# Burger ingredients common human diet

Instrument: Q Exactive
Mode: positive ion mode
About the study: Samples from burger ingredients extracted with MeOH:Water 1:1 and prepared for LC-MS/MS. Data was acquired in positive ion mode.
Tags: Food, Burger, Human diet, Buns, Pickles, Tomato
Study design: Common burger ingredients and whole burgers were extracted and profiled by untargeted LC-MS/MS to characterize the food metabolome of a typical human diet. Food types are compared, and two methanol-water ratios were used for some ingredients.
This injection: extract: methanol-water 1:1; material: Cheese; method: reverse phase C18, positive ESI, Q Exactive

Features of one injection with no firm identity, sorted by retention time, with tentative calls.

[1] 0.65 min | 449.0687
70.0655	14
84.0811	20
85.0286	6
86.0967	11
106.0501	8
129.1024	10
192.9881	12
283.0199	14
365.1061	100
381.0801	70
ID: No confident formula. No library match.

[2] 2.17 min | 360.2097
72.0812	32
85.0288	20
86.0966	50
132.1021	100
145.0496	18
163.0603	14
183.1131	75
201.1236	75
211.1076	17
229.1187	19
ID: No confident formula. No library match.

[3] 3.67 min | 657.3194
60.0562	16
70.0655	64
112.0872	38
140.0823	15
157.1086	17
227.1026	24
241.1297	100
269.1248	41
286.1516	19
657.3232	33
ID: Candidate ion formulas, none certain: C26H49N4O15+ 0.19. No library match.

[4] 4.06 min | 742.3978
70.0655	76	C4H8N+
72.0812	22	C4H10N+
86.0966	20	C5H12N+
155.0817	47	C7H11N2O2+
169.1339	17	C9H17N2O+
197.1288	21	C10H17N2O2+
284.1250	100
369.2141	14	C17H29N4O5+
383.1933	27	C17H27N4O6+
397.2087	19
ID: [M+H]+ of C33H55N7O12; a weak lead is CCC(C)C(NC(=O)C(CCC(=O)O)NC(=O)CNC(=O)C1CCCN1C(=O)C(N)C(C)C)C(=O)NC(C(=O)NC(CCC(=O)O)C(=O)O)C(C)C or something close to it.
Candidates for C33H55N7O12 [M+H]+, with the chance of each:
- CCC(C)C(NC(=O)C(CCC(=O)O)NC(=O)CNC(=O)C1CCCN1C(=O)C(N)C(C)C)C(=O)NC(C(=O)NC(CCC(=O)O)C(=O)O)C(C)C: 43%
- CC(C)CC(NC(=O)C(CCC(=O)O)NC(=O)CNC(=O)C1CCCN1C(=O)C(N)C(C)C)C(=O)NC(C(=O)NC(CCC(=O)O)C(=O)O)C(C)C (in silico): 3%
- other: 54%

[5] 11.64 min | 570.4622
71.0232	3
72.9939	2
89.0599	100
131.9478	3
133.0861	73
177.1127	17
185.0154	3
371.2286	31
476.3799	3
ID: No confident formula. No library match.
